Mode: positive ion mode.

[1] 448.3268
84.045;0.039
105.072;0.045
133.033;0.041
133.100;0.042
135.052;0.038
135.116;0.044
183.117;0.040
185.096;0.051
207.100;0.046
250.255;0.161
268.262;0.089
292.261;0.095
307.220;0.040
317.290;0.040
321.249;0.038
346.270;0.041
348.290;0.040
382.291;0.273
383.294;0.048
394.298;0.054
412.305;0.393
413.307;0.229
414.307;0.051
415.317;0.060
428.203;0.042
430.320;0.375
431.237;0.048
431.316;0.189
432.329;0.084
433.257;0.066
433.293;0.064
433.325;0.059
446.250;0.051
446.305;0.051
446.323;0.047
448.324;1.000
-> Losses from the precursor: 2 H2O to 412.305, 3 H2O to 394.298. By mass alone: 84.045 C4H6NO+. tR 6.2 min.

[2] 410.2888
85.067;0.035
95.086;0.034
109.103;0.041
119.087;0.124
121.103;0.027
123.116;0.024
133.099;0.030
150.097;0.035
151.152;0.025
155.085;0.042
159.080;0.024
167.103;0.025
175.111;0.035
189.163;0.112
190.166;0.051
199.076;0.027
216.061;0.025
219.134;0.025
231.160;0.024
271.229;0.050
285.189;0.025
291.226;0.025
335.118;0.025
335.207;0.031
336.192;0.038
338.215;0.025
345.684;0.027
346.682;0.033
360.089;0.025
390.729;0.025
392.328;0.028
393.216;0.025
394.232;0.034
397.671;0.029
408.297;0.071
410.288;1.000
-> Best ion formula, uncertain: C23H40NO5+. A better scan would help confirm this. tR 6.1 min.

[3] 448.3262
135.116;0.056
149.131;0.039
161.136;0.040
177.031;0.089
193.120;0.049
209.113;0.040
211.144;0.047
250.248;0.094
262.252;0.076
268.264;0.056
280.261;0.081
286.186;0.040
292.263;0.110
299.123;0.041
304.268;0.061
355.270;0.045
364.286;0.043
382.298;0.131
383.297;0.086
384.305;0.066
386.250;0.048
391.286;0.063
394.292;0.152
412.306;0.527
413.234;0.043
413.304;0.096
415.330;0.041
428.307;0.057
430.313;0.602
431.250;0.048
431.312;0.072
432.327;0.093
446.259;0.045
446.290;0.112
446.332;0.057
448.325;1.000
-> Losses from the precursor: 2 H2O to 412.306. By mass alone: 135.116 C10H15+. tR 6.2 min.

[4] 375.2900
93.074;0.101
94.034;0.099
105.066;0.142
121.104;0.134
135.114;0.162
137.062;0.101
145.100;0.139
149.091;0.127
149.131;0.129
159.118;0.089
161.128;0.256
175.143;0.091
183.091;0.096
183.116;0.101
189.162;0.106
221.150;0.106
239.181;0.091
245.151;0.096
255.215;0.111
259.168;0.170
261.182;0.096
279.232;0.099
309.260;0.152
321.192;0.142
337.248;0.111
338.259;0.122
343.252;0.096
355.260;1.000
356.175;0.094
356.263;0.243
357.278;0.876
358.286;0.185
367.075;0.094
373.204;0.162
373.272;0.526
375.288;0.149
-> Best ion formula, uncertain: C24H39O3+. tR 6.2 min.

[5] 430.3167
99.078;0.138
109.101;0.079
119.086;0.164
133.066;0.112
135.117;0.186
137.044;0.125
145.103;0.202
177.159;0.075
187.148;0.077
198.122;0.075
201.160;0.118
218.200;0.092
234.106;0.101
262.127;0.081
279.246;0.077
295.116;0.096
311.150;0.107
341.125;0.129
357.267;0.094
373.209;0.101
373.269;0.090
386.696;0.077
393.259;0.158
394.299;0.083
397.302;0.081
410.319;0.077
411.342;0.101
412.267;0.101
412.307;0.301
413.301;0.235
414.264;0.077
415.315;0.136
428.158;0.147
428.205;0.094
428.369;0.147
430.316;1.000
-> Losses from the precursor: H2O to 412.307, 2 H2O to 394.299. By mass alone: 135.117 C10H15+, 119.086 C9H11+, 109.101 C8H13+. tR 6.1 min.

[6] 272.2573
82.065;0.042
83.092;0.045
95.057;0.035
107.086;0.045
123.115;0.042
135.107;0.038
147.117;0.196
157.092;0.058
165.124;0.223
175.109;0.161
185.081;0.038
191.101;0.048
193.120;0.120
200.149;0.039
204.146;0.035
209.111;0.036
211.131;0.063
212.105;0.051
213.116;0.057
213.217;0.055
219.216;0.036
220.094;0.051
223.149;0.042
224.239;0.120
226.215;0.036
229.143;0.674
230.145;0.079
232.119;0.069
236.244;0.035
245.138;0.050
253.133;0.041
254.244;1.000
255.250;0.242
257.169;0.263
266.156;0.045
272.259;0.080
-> The ion is C16H34NO2+. Some main peaks are unassigned, so the spectrum may be mixed. tR 6.1 min.

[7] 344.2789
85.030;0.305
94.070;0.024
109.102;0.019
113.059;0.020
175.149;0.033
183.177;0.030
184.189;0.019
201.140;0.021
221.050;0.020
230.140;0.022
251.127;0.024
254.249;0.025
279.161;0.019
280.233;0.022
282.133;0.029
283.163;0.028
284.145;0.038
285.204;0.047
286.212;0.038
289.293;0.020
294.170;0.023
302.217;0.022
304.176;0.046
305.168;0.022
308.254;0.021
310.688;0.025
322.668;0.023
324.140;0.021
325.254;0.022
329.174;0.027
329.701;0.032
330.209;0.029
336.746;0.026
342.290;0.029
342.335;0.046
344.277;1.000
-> The ion is C19H38NO4+. tR 6.1 min.

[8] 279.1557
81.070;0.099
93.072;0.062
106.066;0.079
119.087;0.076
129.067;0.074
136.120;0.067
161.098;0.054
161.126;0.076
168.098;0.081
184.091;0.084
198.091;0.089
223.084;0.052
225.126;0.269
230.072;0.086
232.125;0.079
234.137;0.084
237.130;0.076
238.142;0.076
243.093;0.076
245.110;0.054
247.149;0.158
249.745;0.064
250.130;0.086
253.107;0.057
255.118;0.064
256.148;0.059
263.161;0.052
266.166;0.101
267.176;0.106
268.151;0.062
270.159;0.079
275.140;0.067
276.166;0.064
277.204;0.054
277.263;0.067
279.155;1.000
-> Best ion formula, uncertain: C14H24NaO4+. A better scan would help confirm this. tR 6.1 min.

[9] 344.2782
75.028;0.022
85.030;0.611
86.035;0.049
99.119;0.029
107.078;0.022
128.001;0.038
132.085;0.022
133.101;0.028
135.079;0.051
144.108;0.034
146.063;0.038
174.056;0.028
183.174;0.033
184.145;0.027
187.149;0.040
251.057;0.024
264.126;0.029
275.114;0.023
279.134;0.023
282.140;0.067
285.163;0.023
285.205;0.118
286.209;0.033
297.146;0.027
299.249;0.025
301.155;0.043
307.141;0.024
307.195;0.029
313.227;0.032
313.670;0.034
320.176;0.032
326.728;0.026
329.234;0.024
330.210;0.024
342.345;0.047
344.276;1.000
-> The ion is C19H38NO4+. tR 6.1 min.

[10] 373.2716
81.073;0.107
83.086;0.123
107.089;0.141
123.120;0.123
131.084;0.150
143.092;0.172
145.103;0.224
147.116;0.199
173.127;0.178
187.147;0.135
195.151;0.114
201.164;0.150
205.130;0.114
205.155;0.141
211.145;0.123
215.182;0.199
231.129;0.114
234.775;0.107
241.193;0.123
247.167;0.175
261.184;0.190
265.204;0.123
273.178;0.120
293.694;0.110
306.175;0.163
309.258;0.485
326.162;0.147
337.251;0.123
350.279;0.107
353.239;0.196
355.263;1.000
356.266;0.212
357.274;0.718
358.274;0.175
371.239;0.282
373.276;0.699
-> The ion is C24H37O3+. May be an in-source fragment. Some main peaks are unassigned, so the spectrum may be mixed. tR 6.2 min.

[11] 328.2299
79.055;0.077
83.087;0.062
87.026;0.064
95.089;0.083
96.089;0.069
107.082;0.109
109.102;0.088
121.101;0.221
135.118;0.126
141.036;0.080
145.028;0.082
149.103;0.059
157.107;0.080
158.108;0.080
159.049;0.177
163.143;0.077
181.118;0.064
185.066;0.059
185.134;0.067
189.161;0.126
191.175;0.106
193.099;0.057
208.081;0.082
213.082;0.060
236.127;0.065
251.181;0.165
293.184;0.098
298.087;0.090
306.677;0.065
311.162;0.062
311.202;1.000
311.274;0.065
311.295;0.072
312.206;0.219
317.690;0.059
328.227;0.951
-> Best ion formula, uncertain: C18H34NO2S+. A better scan would help confirm this. (p = 0.71). tR 6.1 min.
Annotated peaks: 79.055 = C6H7+ | 87.026 = C4H7S+ | 109.102 = C8H13+ | 121.101 = C9H13+ | 135.118 = C10H15+ (loss of C8H19NO2S) | 141.036 = C7H9OS+ (loss of C11H25NO) | 185.134 = C11H21S+ (loss of C7H13NO2) | 251.181 = C16H27S+ (loss of C2H7NO2) | 311.202 = C18H31O2S+ (loss of NH3) | 328.227 = precursor

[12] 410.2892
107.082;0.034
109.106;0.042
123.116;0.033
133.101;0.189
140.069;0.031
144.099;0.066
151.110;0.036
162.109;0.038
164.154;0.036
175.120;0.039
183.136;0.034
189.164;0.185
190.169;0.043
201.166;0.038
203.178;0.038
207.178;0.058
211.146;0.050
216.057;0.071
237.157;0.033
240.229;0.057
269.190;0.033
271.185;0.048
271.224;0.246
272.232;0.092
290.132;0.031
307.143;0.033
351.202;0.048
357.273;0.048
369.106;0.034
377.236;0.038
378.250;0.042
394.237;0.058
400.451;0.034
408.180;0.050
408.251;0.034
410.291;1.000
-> Best ion formula, uncertain: C23H40NO5+. A better scan would help confirm this. (p = 0.80). tR 6.1 min.
Annotated peaks: 123.116 = C9H15+ | 133.101 = C10H13+ | 140.069 = C7H10NO2+ | 151.110 = C10H15O+ | 183.136 = C11H19O2+ | 189.164 = C14H21+ | 203.178 = C15H23+ | 211.146 = C16H19+ (loss of C7H21NO5) | 271.224 = C16H31O3+ (loss of C7H9NO2) | 410.291 = precursor

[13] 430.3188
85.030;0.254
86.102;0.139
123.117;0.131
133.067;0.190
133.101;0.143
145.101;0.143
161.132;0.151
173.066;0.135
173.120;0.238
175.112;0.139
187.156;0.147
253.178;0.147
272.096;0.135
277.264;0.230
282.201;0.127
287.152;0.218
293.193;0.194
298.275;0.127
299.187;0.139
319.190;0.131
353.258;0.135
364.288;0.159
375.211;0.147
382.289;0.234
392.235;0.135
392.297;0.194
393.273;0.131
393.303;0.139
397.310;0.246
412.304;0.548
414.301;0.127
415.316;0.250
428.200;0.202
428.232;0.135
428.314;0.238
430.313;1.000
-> By mass alone: 161.132 C12H17+, 145.101 C11H13+, 133.101 C10H13+, 123.117 C9H15+. tR 6.2 min.

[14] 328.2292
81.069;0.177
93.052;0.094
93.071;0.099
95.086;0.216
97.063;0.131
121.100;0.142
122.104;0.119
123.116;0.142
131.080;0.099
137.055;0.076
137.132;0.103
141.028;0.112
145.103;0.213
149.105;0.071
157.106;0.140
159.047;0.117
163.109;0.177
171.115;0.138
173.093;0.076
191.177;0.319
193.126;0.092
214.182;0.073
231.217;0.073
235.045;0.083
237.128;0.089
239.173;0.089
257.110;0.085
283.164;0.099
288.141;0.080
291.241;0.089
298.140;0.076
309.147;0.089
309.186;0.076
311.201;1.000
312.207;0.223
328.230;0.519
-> Best ion formula, uncertain: C18H34NO2S+. A better scan would help confirm this. (p = 0.63). tR 6.1 min.
Annotated peaks: 81.069 = C6H9+ | 95.086 = C7H11+ | 121.100 = C9H13+ | 123.116 = C9H15+ | 137.132 = C10H17+ (loss of C8H17NO2S) | 145.103 = C8H17S+ (loss of C10H17NO2) | 159.047 = C7H11O2S+ (loss of C11H23N) | 171.115 = C13H15+ (loss of C5H19NO2S) | 191.177 = C14H23+ (loss of C4H11NO2S) | 193.126 = C9H21O2S+ (loss of C9H13N) | 311.201 = C18H31O2S+ (loss of NH3) | 328.230 = precursor

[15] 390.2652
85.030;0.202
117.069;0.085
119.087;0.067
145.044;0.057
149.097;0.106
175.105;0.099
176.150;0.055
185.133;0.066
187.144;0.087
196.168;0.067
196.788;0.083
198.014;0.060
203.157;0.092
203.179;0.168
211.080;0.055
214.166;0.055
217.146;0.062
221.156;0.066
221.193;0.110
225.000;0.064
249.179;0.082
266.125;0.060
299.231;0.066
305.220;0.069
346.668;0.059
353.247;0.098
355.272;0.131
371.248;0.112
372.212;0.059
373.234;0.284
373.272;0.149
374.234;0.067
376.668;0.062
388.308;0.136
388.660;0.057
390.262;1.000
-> Best ion formula, uncertain: C23H36NO4+. A better scan would help confirm this. tR 6.1 min.

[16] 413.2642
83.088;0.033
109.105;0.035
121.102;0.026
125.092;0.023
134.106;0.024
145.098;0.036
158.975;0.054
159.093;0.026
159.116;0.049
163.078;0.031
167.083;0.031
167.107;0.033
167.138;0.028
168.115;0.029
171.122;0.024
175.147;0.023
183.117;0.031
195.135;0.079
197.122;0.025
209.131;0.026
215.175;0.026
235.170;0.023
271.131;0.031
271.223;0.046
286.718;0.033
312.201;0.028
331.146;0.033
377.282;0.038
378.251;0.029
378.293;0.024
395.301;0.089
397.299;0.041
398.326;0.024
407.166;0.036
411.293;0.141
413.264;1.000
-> Best ion formula, uncertain: C24H38NaO4+. A better scan would help confirm this. tR 6.2 min.

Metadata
Sample origin: Mus musculus
Mass spectrometer: maXis
Preparation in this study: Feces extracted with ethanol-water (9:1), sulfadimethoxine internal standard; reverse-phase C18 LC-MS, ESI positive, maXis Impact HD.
Sample metadata: extract: ethanol-water (9:1); time: 5 months; antibiotics: none; strain: FVB; material: feces; method: reverse phase C18, ESI positive, maXis Impact HD; health: FVB, NASH driven HCC; treatment: high-fat diet
Project: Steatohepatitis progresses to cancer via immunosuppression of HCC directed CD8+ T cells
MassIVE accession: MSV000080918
